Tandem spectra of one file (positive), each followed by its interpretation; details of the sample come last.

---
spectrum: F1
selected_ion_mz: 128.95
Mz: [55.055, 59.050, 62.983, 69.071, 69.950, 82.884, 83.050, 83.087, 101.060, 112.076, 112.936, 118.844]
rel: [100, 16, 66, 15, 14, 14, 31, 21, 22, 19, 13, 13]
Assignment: Formula: undetermined. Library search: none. Observed at 2426 s.

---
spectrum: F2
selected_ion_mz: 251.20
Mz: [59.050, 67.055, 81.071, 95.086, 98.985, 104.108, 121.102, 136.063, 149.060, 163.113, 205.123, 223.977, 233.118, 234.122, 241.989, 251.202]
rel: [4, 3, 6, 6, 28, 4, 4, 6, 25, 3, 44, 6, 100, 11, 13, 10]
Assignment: Fragments with one fitting formula: 95.086 C7H11+, 81.071 C6H9+. Formula: undetermined. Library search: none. Observed at 2426 s.

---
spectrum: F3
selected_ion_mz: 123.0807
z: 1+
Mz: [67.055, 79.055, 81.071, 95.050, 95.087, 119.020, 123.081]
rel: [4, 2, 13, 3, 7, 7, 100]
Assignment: Fragments with one fitting formula: 95.087 C7H11+, 95.050 C6H7O+, 81.071 C6H9+, 79.055 C6H7+, 67.055 C5H7+. Formula: undetermined. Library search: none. Observed at 2428 s.

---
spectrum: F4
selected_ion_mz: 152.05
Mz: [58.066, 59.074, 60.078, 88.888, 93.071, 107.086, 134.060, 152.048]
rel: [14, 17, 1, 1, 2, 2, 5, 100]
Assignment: Formula: undetermined. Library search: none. Observed at 2428 s.

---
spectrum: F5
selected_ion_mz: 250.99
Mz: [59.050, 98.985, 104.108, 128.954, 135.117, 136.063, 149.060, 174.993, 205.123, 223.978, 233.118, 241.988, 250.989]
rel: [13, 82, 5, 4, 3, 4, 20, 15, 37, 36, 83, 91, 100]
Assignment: Likely inorganic or metal-containing ion. A better scan would help confirm this. Observed at 2430 s.

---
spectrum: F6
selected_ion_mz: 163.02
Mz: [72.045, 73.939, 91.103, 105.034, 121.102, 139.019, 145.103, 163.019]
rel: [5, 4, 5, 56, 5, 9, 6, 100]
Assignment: Fragments with one fitting formula: 72.045 C3H6NO+. Formula: undetermined. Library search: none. Observed at 2431 s.

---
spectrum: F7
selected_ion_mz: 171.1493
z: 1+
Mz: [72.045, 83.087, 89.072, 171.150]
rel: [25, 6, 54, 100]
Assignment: Fragments with one fitting formula: 89.072 C3H9N2O+, 83.087 C6H11+, 72.045 C3H6NO+. Formula: undetermined. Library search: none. Observed at 2432 s.

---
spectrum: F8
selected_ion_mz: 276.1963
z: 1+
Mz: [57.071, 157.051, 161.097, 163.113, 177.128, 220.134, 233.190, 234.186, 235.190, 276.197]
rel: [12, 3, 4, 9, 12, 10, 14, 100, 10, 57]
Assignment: Fragments with one fitting formula: 163.113 C11H15O+. Formula: undetermined. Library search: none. Observed at 2433 s.

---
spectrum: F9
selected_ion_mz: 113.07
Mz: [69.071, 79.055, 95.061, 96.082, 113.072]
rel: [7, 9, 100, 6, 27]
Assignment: Fragments with one fitting formula: 95.061 C5H7N2+, 69.071 C5H9+. Formula: undetermined. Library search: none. Observed at 2435 s.

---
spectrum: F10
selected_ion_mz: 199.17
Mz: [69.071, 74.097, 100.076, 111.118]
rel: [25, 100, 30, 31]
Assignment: Fragments with one fitting formula: 111.118 C8H15+, 69.071 C5H9+. Formula: undetermined. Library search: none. Observed at 2436 s.

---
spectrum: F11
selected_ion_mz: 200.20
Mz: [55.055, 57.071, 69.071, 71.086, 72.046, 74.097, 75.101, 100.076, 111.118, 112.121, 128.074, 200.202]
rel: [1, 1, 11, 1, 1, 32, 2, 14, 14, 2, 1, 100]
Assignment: Fragments with one fitting formula: 111.118 C8H15+, 100.076 C5H10NO+, 74.097 C4H12N+, 69.071 C5H9+. Formula: undetermined. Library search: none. Observed at 2441 s.

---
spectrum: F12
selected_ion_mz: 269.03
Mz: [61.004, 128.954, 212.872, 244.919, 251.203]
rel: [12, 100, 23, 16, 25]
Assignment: Likely inorganic or metal-containing ion. Observed at 2442 s.

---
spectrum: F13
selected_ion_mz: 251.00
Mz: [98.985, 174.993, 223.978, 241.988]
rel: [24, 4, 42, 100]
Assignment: Likely inorganic or metal-containing ion. Observed at 2443 s.

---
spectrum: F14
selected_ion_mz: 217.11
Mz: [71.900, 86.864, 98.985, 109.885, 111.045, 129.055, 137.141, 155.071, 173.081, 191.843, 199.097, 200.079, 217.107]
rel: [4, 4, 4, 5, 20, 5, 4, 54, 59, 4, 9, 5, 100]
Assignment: Formula: undetermined. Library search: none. Observed at 2448 s.

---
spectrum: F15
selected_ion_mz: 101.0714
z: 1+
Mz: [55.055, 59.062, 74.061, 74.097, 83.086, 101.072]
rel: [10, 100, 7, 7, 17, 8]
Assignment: Fragments with one fitting formula: 74.061 C3H8NO+. Formula: undetermined. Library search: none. Observed at 2452 s.

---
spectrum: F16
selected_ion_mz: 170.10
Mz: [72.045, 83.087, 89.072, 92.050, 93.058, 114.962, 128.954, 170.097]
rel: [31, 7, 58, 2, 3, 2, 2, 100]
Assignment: Fragments with one fitting formula: 83.087 C6H11+. Formula: undetermined. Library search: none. Observed at 2457 s.

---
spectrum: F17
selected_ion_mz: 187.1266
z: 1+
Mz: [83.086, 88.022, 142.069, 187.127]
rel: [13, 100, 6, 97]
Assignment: Fragments with one fitting formula: 83.086 C6H11+. Formula: undetermined. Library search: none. Observed at 2459 s.

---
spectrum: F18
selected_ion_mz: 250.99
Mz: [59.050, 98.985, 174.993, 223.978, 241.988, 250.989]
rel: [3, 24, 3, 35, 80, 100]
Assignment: Likely inorganic or metal-containing ion. Observed at 2462 s.

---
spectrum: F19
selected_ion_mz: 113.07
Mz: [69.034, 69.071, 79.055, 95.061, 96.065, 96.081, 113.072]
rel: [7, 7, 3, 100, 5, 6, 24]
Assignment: Fragments with one fitting formula: 95.061 C5H7N2+, 69.034 C4H5O+. Formula: undetermined. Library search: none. Observed at 2469 s.

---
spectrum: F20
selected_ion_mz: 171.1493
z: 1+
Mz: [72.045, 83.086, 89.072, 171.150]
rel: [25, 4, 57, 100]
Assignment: Fragments with one fitting formula: 89.072 C3H9N2O+, 83.086 C6H11+, 72.045 C3H6NO+. Formula: undetermined. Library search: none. Observed at 2474 s.

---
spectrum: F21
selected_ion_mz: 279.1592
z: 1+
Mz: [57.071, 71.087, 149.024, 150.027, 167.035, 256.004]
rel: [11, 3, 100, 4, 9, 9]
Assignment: Formula: undetermined. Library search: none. Observed at 2475 s.

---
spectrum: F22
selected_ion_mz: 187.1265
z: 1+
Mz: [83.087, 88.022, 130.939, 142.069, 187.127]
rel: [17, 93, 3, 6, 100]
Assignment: Fragments with one fitting formula: 83.087 C6H11+. Formula: undetermined. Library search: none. Observed at 2480 s.

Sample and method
Organism or sample type: Sphingomonas_sp
MS platform: Q Exactive
Preparation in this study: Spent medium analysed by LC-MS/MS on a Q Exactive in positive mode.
Method: Q Exactive, positive mode, LC-MS/MS
Treatment: bacterial isolate incubation in plant exudates
Strain: URHD0057
Material: spent medium
Project: Avena isolates exudates uptake
Repository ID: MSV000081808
